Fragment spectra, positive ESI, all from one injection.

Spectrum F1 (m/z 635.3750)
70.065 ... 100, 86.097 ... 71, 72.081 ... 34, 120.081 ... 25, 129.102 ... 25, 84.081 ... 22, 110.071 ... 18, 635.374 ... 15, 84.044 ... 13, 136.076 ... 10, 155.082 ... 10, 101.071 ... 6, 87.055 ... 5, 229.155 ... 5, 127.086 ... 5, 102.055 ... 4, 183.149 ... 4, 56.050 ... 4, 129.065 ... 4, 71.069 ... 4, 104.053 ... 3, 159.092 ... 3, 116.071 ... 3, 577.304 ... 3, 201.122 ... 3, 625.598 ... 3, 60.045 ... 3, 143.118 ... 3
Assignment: Best ion formula, uncertain: C31H51N6O8+. Another ion of the same compound would help confirm this. Estimated probability 0.78. Retention time: 214 s.

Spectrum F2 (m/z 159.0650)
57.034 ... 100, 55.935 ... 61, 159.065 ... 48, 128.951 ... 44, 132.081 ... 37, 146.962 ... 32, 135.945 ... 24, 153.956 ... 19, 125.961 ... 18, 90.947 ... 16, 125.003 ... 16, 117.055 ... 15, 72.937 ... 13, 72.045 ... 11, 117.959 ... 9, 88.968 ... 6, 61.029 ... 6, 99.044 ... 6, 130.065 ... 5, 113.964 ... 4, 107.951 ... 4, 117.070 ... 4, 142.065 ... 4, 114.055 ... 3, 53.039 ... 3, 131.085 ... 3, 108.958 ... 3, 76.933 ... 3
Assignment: Losses from the precursor: C2H2O to 117.055. Fragment formulas: 117.055 C5H9O3+, 61.029 C2H5O2+, 57.034 C3H5O+. Best ion formula, uncertain: C7H11O4+. Retention time: 215 s.

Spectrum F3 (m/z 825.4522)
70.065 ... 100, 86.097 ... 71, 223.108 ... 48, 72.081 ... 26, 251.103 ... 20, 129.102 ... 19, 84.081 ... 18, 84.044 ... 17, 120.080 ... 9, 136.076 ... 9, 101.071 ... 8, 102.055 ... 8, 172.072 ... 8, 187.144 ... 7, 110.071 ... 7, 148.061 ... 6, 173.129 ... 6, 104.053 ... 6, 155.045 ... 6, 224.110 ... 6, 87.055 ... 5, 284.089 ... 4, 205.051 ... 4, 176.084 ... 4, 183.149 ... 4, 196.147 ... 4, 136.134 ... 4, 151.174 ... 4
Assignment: Best ion formula, uncertain: C41H61N8O10+. This scan alone may not settle the call. Estimated probability 0.72. Retention time: 218 s.

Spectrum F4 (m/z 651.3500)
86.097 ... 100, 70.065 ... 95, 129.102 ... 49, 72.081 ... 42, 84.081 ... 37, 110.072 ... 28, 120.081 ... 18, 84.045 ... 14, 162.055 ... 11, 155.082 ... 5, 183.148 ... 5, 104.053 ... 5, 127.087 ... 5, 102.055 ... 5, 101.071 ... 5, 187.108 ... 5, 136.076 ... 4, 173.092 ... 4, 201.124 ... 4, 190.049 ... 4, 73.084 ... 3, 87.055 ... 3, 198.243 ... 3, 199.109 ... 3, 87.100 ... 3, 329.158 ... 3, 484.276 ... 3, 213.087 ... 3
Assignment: Best ion formula, uncertain: C34H47N6O7+. This scan alone may not settle the call. Estimated probability 0.75. Retention time: 219 s.

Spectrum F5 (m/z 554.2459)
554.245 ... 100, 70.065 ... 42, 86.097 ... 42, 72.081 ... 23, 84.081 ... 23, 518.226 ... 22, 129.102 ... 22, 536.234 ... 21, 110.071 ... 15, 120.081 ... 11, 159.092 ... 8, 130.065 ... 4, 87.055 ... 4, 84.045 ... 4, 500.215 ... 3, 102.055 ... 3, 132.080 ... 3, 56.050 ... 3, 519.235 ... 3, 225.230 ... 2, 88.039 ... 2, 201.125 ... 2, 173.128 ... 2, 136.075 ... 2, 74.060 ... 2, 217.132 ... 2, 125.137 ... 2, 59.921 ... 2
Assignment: Losses from the precursor: 2 H2O to 518.226. Low-mass fragments fit 110.071 C5H8N3+, 86.097 C5H12N+, 84.081 C5H10N+, 72.081 C4H10N+, 70.065 C4H8N+. Candidate ion formulas, none certain: C27H37N3NaO8+ (score 0.37, explains 90%). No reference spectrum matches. Retention time: 220 s.

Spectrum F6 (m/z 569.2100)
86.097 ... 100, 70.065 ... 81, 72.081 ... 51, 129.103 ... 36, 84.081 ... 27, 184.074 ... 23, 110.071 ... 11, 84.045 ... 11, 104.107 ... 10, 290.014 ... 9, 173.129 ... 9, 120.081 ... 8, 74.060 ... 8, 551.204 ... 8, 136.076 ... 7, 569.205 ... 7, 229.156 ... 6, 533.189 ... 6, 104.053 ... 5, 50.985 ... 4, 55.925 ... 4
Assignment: Low-mass fragments fit 110.071 C5H8N3+, 86.097 C5H12N+, 84.081 C5H10N+, 72.081 C4H10N+, 70.065 C4H8N+. Candidate ion formulas, none certain: C27H34N2NaO10+ (score 0.13, explains 85%); C25H29N8O8+ (score 0.08, explains 86%). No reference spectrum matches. Retention time: 221 s.

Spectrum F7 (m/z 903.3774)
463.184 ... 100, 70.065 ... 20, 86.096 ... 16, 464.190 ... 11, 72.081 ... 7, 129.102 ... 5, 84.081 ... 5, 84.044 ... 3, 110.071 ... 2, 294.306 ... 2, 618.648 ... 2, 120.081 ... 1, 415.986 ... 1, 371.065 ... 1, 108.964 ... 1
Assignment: Tentatively Diferuloyl putrescine, COc1cc(C=CC(=O)NCCCCNC(=O)C=Cc2ccc(O)c(OC)c2)ccc1O (C24H28N2O6, [2M+Na]+). Another ion of the same compound would help confirm this. Estimated probability 0.54. Retention time: 222 s.

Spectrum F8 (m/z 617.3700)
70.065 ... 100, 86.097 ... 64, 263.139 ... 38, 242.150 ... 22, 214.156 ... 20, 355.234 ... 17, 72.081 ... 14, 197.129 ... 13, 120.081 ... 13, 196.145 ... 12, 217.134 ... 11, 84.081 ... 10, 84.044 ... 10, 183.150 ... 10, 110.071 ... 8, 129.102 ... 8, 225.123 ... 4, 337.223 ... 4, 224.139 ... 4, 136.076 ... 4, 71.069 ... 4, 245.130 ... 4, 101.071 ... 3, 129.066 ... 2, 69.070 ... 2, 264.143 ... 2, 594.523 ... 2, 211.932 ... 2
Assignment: Low-mass fragments fit 120.081 C8H10N+, 86.097 C5H12N+, 84.081 C5H10N+, 72.081 C4H10N+, 70.065 C4H8N+. No confident formula. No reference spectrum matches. Retention time: 223 s.

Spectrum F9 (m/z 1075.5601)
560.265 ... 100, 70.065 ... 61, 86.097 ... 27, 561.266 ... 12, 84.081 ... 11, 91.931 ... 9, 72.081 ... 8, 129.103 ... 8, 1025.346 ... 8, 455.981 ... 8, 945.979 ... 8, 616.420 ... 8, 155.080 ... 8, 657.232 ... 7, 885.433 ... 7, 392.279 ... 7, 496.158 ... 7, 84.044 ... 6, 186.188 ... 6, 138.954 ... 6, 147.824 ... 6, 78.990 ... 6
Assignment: Low-mass fragments fit 86.097 C5H12N+, 84.081 C5H10N+, 84.044 C4H6NO+, 72.081 C4H10N+, 70.065 C4H8N+. No confident formula. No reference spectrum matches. Retention time: 223 s.

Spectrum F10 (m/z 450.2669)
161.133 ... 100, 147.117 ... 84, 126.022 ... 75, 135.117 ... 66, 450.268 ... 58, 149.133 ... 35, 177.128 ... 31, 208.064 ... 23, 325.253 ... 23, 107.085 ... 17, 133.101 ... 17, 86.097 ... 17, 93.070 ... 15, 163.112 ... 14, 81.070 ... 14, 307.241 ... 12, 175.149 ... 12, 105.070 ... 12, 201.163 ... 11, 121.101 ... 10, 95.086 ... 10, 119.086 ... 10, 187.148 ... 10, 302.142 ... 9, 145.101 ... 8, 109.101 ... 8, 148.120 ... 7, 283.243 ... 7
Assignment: [M+H-2H2O]+ of C25H43NO6S; a weak lead is CC(CC(=O)NCCS(=O)(=O)O)C1CCC2C3C(O)CC4CC(O)CCC4(C)C3CCC12C or something close to it. Class: Steroids and steroid derivatives. Estimated probability 0.68. Retention time: 223 s.

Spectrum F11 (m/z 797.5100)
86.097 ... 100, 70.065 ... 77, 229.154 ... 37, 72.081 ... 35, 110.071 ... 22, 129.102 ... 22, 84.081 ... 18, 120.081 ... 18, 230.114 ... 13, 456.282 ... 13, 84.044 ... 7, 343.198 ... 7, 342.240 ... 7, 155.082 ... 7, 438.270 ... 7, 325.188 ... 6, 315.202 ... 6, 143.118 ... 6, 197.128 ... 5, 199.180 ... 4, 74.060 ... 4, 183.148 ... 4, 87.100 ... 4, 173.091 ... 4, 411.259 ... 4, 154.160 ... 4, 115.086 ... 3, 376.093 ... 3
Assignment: Low-mass fragments fit 110.071 C5H8N3+, 86.097 C5H12N+, 84.081 C5H10N+, 72.081 C4H10N+, 70.065 C4H8N+. No confident formula. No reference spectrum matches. Retention time: 225 s.

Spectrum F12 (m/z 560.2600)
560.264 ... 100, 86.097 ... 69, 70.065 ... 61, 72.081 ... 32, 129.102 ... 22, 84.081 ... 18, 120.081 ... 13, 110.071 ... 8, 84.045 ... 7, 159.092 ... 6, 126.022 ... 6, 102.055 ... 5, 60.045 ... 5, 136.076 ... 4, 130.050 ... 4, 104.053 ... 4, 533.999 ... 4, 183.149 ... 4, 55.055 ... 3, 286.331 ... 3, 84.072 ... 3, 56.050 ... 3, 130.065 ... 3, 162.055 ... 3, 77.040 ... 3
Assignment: Low-mass fragments fit 120.081 C8H10N+, 86.097 C5H12N+, 84.081 C5H10N+, 72.081 C4H10N+, 70.065 C4H8N+. Candidate ion formulas, none certain: C28H38N3O9+ (score 0.34, explains 85%); C29H42N3O4S2+ (score 0.20, explains 91%). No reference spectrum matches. Retention time: 225 s.

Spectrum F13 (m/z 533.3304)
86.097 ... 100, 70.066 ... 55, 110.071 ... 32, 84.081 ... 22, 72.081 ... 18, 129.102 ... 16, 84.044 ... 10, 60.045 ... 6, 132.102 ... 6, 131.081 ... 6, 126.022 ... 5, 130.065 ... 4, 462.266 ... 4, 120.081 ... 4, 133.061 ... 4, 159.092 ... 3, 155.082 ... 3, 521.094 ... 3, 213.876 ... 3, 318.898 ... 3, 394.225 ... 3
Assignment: Low-mass fragments fit 110.071 C5H8N3+, 86.097 C5H12N+, 84.081 C5H10N+, 72.081 C4H10N+, 70.066 C4H8N+. No confident formula. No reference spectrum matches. Retention time: 227 s.

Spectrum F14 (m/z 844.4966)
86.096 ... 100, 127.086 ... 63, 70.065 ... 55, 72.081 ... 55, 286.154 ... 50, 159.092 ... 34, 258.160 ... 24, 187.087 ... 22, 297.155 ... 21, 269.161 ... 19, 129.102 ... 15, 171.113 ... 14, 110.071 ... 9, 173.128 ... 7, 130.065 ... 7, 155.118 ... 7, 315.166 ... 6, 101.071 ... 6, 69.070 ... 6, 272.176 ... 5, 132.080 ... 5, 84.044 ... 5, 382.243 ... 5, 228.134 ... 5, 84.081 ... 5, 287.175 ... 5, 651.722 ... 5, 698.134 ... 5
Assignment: Low-mass fragments fit 159.092 C10H11N2+, 127.086 C6H11N2O+, 86.096 C5H12N+, 72.081 C4H10N+, 70.065 C4H8N+. No confident formula. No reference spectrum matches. Retention time: 227 s.

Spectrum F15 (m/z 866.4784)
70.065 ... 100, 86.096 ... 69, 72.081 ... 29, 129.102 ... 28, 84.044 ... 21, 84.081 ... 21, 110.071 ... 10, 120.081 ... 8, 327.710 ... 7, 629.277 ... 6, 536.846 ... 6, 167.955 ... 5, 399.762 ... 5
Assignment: Low-mass fragments fit 86.096 C5H12N+, 84.081 C5H10N+, 84.044 C4H6NO+, 72.081 C4H10N+, 70.065 C4H8N+. No confident formula. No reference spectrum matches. Retention time: 228 s.

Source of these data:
Species: Mus musculus
Instrument: Q Exactive
Sample metadata: method: reverse phase C18, positive ESI, Q Exactive; extract: methanol-water (1:1); material: stomach
Study: ABX 3D Mouse Plates 1-16
